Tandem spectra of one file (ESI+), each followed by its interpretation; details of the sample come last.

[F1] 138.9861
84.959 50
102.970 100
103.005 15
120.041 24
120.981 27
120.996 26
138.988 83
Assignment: Reads as inorganic or metal-containing ion. A better scan would help confirm this. (p = 0.72). Retention time: 0.8 min.

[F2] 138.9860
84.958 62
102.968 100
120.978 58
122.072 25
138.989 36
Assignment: Reads as inorganic or metal-containing ion. A better scan would help confirm this. (p = 0.77). Retention time: 0.9 min.

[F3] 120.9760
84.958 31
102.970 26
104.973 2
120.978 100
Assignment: Reads as inorganic or metal-containing ion. A better scan would help confirm this. (p = 0.77). Retention time: 0.9 min.

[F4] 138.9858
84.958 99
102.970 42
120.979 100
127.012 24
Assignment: Reads as inorganic or metal-containing ion. A better scan would help confirm this. (p = 0.76). Retention time: 0.9 min.

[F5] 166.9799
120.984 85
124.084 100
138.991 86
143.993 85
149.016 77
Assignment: Reads as inorganic or metal-containing ion. A better scan would help confirm this. (p = 0.73). Retention time: 0.9 min.

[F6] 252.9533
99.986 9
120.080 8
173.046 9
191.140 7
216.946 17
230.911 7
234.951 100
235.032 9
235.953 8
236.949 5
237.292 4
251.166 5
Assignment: Reads as inorganic or metal-containing ion. A better scan would help confirm this. (p = 0.78). Retention time: 1.0 min.

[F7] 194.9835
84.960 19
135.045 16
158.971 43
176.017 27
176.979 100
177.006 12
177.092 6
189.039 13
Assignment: Reads as inorganic or metal-containing ion. A better scan would help confirm this. (p = 0.77). Retention time: 1.0 min.

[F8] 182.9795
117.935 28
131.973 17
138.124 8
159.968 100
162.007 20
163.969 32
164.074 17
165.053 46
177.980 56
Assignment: Reads as inorganic or metal-containing ion. A better scan would help confirm this. (p = 0.71). Retention time: 1.2 min.

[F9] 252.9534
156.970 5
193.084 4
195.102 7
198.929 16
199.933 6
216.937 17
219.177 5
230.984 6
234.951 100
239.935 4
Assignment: Reads as inorganic or metal-containing ion. (p = 0.80). Retention time: 1.2 min.

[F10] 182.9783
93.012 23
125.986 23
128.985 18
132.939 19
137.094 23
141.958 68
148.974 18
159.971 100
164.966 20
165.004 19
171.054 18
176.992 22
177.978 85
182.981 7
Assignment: Reads as inorganic or metal-containing ion. A better scan would help confirm this. (p = 0.77). Retention time: 1.2 min.

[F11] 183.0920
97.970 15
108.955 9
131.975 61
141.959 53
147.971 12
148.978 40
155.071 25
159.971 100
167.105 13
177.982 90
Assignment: Reads as inorganic or metal-containing ion. A better scan would help confirm this. (p = 0.78). Retention time: 1.3 min.

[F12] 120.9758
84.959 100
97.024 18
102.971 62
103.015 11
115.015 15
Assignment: Reads as inorganic or metal-containing ion. (p = 0.80). Retention time: 1.3 min.

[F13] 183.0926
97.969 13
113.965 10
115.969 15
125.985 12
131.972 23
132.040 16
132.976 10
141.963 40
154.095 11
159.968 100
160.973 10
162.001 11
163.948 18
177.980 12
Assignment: Reads as inorganic or metal-containing ion. (p = 0.80). Retention time: 1.4 min.

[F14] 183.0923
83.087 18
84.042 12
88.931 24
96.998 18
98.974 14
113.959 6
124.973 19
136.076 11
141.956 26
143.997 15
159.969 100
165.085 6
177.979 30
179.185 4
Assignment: Reads as inorganic or metal-containing ion. A better scan would help confirm this. (p = 0.78). Retention time: 1.5 min.

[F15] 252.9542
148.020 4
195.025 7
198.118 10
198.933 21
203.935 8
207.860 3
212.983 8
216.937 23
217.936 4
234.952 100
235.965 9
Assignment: Reads as inorganic or metal-containing ion. (p = 0.80). Retention time: 1.5 min.

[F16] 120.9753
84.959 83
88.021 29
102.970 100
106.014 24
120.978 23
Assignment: Reads as inorganic or metal-containing ion. A better scan would help confirm this. (p = 0.78). Retention time: 1.5 min.

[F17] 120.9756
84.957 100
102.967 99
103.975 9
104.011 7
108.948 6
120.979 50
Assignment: Reads as inorganic or metal-containing ion. A better scan would help confirm this. (p = 0.76). Retention time: 1.5 min.

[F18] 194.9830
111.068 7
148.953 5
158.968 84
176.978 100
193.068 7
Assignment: Reads as inorganic or metal-containing ion. A better scan would help confirm this. (p = 0.74). Retention time: 1.6 min.

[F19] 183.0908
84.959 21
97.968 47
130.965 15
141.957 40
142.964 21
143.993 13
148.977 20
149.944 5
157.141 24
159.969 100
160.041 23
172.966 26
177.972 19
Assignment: Reads as inorganic or metal-containing ion. A better scan would help confirm this. (p = 0.74). Retention time: 1.7 min.

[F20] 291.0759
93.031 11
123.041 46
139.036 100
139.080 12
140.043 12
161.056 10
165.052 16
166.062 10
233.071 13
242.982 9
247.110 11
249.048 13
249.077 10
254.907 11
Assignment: Formula candidates: C9H15N4O5S+, score 0.10. Retention time: 2.0 min.

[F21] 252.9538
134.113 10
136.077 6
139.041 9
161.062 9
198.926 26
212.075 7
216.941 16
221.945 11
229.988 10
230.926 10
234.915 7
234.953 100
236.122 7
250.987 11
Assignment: Reads as inorganic or metal-containing ion. (p = 0.80). Retention time: 2.0 min.

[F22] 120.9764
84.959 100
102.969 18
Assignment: Reads as inorganic or metal-containing ion. A better scan would help confirm this. (p = 0.77). Retention time: 2.1 min.

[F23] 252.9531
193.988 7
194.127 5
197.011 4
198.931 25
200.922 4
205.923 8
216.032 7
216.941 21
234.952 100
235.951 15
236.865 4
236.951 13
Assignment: Reads as inorganic or metal-containing ion. (p = 0.80). Retention time: 2.1 min.

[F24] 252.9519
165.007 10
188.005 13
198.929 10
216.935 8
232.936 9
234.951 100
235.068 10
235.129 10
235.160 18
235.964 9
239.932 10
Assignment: Reads as inorganic or metal-containing ion. (p = 0.80). Retention time: 2.1 min.

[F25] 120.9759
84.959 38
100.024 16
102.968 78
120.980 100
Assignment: Reads as inorganic or metal-containing ion. A better scan would help confirm this. (p = 0.72). Retention time: 2.2 min.

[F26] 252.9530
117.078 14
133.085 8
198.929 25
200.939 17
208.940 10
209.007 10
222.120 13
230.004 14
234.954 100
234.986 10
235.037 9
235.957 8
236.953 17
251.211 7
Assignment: Reads as inorganic or metal-containing ion. A better scan would help confirm this. (p = 0.76). Retention time: 2.2 min.

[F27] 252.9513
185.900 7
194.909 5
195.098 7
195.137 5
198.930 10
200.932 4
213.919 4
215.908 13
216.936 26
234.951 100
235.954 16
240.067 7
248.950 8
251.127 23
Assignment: Reads as inorganic or metal-containing ion. (p = 0.80). Retention time: 2.4 min.

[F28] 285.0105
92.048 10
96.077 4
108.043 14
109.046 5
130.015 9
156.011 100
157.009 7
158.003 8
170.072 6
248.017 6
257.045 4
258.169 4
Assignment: Best ion formula, uncertain: C9H9N4O3S2+. (p = 0.59). Retention time: 2.7 min.
Peak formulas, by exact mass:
- 158.003 C4H4N3O2S+
- 157.009 C5H5N2O2S+
- 156.011 C6H6NO2S+
Structure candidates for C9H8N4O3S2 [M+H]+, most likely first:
- Nc1ccc(S(=O)(=O)Nc2ncc(N=O)s2)cc1 (in silico) (0.18)
- something else (0.82)

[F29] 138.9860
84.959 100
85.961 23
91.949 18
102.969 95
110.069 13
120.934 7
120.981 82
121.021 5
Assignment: Reads as inorganic or metal-containing ion. A better scan would help confirm this. (p = 0.58). Retention time: 2.8 min.

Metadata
Sample origin: Homo sapiens
Mass spectrometer: maXis
Method: C18 reverse phase, ESI positive, maXis
Clinical group: healthy
Material: facial skin swab
Extract: ethanol-water 1:1
Project: Shiseido skin samples
